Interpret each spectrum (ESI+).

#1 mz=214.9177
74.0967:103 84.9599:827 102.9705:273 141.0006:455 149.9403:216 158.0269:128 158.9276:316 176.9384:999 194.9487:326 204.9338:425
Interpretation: Likely inorganic or metal-containing ion. Estimated probability 0.80. Retention 283 s.

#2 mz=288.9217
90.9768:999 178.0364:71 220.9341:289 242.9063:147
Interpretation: Likely inorganic or metal-containing ion. A better scan would help confirm this. Estimated probability 0.78. Retention 324 s.

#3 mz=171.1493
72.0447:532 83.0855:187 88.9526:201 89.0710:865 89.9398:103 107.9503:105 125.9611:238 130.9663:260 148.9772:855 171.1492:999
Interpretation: [M+H]+ of C9H18N2O; best candidate, uncertain: 3-Cyclohexyl-1,1-dimethylurea, CN(C)C(=O)NC1CCCCC1. Retention 310 s.

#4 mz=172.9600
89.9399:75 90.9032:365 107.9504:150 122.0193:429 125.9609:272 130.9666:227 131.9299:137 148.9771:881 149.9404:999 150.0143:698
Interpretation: Likely inorganic or metal-containing ion. Estimated probability 0.80. Retention 293 s.

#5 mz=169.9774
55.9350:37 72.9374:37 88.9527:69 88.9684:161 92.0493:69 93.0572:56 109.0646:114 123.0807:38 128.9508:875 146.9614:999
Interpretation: Likely inorganic or metal-containing ion. Estimated probability 0.80. Retention 309 s.

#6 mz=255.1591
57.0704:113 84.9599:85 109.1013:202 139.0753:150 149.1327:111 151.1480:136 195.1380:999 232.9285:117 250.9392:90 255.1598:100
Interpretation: Ion C14H23O4+, likely [M+H]+ of C14H22O4; structure open. Estimated probability 0.89. Retention 286 s.
Peak formulas, by exact mass: m/z 255.1598 precursor; m/z 195.1380 C12H19O2+ loss of C2H4O2; m/z 151.1480 C11H19+ loss of C3H4O4; m/z 149.1327 C11H17+ loss of C3H6O4; m/z 139.0753 C8H11O2+ loss of C6H12O2; m/z 109.1013 C8H13+ loss of C6H10O4; m/z 57.0704 C4H9+ loss of C10H14O4

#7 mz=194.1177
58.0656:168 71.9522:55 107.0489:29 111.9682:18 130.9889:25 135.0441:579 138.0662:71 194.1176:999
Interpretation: [M]+ of C11H16NO2; best candidate, uncertain: (4-carboxyphenyl)methyl-trimethylazanium, C[N+](C)(C)Cc1ccc(C(=O)O)cc1. Estimated probability 0.57. Retention 305 s.
Peak formulas, by exact mass: m/z 194.1176 precursor; m/z 135.0441 C8H7O2+ loss of C3H9N; m/z 107.0489 C7H7O+ loss of C4H9NO; m/z 58.0656 C3H8N+ loss of C8H8O2
Ranked candidates for C11H16NO2 [M]+: (4-carboxyphenyl)methyl-trimethylazanium, C[N+](C)(C)Cc1ccc(C(=O)O)cc1 (57%); (3-carboxyphenyl)methyl-trimethylazanium, C[N+](C)(C)Cc1cccc(C(=O)O)c1 (6%); none of these (37%)

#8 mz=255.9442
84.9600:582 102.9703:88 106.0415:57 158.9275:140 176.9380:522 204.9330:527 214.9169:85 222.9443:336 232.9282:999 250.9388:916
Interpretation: Likely inorganic or metal-containing ion. Estimated probability 0.80. Retention 283 s.

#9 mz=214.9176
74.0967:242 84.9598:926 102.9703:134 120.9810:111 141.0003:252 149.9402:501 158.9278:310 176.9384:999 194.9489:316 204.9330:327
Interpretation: Likely inorganic or metal-containing ion. Estimated probability 0.80. Retention 314 s.

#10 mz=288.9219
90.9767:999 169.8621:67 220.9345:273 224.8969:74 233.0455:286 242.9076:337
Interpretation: Likely inorganic or metal-containing ion. A better scan would help confirm this. Estimated probability 0.78. Retention 294 s.

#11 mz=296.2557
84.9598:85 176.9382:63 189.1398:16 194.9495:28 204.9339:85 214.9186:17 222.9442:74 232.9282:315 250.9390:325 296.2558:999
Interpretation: Likely inorganic or metal-containing ion. Estimated probability 0.80. Retention 299 s.

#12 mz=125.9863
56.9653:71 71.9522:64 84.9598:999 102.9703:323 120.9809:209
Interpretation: Reads as calcium adduct ion (CaC3H4NO2+). Estimated probability 0.65. Retention 286 s.

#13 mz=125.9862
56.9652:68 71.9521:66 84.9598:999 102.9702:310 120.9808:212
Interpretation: Reads as calcium adduct ion (CaC3H4NO2+). Estimated probability 0.65. Retention 316 s.

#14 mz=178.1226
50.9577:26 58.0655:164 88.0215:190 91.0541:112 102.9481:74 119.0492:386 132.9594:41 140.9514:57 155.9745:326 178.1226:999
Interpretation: The ion is C11H16NO+. Retention 325 s.

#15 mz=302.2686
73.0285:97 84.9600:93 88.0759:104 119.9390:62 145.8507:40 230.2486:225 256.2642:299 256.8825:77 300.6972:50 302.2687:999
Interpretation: Precursor loses CH2O2 to 256.2642. Formula candidates: C17H36NO3+ (57% of fragment height). Top candidate: [M+H]+ of C17H35NO3. If C17H36NO3+: fragment formulas: 256.2642 C16H34NO+, 230.2486 C14H32NO+, 88.0759 C4H10NO+, 73.0285 C3H5O2+. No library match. Retention 311 s.

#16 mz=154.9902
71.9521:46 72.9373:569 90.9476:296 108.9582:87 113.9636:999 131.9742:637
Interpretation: Likely inorganic or metal-containing ion. Estimated probability 0.80. Retention 312 s.

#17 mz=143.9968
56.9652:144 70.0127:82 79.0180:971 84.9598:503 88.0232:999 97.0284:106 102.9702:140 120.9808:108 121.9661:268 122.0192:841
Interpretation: Formula: undetermined. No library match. Retention 317 s.

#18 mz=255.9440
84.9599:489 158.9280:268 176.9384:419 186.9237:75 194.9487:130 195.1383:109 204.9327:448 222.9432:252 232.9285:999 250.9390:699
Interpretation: Likely inorganic or metal-containing ion. Estimated probability 0.80. Retention 325 s.

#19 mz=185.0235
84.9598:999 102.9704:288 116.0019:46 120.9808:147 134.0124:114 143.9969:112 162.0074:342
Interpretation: Reads as calcium adduct ion (CaC5H9N2O3+). Estimated probability 0.93. Retention 291 s.

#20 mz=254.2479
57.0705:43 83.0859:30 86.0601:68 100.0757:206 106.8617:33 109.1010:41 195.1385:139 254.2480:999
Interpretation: Ion C16H32NO+, likely [M+H]+ of C16H31NO; structure open. Estimated probability 0.75. Retention 306 s.
Peak formulas, by exact mass: m/z 254.2480 precursor; m/z 109.1010 C8H13+ loss of C8H19NO; m/z 100.0757 C5H10NO+ loss of C11H22; m/z 86.0601 C4H8NO+ loss of C12H24; m/z 83.0859 C6H11+ loss of C10H21NO; m/z 57.0705 C4H9+ loss of C12H23NO

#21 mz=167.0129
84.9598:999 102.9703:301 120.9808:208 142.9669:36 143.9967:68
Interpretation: Likely inorganic or metal-containing ion. Estimated probability 0.80. Retention 289 s.

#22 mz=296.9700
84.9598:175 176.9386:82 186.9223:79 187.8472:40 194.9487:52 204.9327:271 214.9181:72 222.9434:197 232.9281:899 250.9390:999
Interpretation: Likely inorganic or metal-containing ion. Estimated probability 0.80. Retention 301 s.

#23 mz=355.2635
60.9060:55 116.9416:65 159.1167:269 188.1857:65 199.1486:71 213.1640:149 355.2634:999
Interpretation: Ion formula probably C24H35O2+. Estimated probability 0.82. Retention 301 s.
Peak formulas, by exact mass: m/z 355.2634 precursor; m/z 213.1640 C16H21+ loss of C8H14O2; m/z 199.1486 C15H19+ loss of C9H16O2; m/z 159.1167 C12H15+ loss of C12H20O2
Ranked candidates for C24H34O2 [M+H]+: C=C(C)C(=O)OCC1(C)CCCC2(C)c3ccc(C(C)C)cc3CCC12 (34%); CC(=CC(=O)O)CCC=C(C)c1ccc2c(c1)C(C)(C)C(C)(C)C2(C)C (6%); C=CC(OC(C)=O)C1(C)CCCC2(C)c3ccc(C(C)C)cc3CCC21 (6%); none of these (54%)

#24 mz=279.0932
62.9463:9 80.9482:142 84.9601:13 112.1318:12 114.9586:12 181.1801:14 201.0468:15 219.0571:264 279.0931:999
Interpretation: Ion formula probably C18H16OP+. Retention 288 s.

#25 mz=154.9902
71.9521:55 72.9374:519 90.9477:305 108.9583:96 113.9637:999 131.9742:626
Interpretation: Likely inorganic or metal-containing ion. Estimated probability 0.80. Retention 282 s.

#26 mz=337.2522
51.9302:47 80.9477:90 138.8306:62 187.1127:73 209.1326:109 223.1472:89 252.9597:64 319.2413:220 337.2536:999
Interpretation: Ion formula probably C24H33O+. Estimated probability 0.68. Retention 323 s.
Peak formulas, by exact mass: m/z 337.2536 precursor; m/z 319.2413 C24H31+ loss of H2O; m/z 223.1472 C17H19+ loss of C7H14O; m/z 209.1326 C16H17+ loss of C8H16O; m/z 187.1127 C13H15O+ loss of C11H18
Ranked candidates for C24H32O [M+H]+: C=C1C=C2C(C)=CC3C4CCC(C(C)=O)C4(C)CCC3C2(C)C2CC12 (14%); CCCCCC1=CC2C3OC(c4ccccc43)C2C(CCCCC)=C1 (5%); none of these (81%)

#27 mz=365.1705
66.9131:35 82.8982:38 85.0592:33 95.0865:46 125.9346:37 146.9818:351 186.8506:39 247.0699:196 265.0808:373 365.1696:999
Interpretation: Ion C14H31NaO7P+, likely [M+Na]+ of C14H31O7P; structure open. Estimated probability 0.82. Retention 284 s.
Peak formulas, by exact mass: m/z 365.1696 precursor; m/z 265.0808 C8H19NaO6P+ loss of C6H12O; m/z 247.0699 C8H17NaO5P+ loss of C6H14O2; m/z 146.9818 C2H5NaO4P+; m/z 95.0865 C7H11+
Ranked candidates for C14H31O7P [M+Na]+: bis(2-butoxyethyl) 2-hydroxyethyl phosphate, CCCCOCCOP(=O)(OCCO)OCCOCCCC (45%); none of these (55%)

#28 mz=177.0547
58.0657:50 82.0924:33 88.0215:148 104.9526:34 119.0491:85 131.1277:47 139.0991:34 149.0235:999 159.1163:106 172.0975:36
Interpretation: The ion is C10H9O3+. A better scan would help confirm this. Estimated probability 0.97. Retention 299 s.
Peak formulas, by exact mass: m/z 149.0235 C8H5O3+ loss of C2H4; m/z 119.0491 C8H7O+ loss of C2H2O2
Ranked candidates for C10H10O4 [M+H-H2O]+: Monoethyl phthalate, CCOC(=O)c1ccccc1C(=O)O (26%); none of these (74%)

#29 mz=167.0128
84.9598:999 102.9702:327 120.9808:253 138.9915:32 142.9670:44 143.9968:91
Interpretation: Likely inorganic or metal-containing ion. Estimated probability 0.80. Retention 319 s.

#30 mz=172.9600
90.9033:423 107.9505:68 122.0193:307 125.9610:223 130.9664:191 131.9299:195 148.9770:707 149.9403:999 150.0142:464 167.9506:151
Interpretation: Likely inorganic or metal-containing ion. Estimated probability 0.80. Retention 323 s.

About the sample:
MS platform: Q Exactive
Method: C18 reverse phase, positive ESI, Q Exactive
Run type: standard
Data set: ONR Primary Bile acids
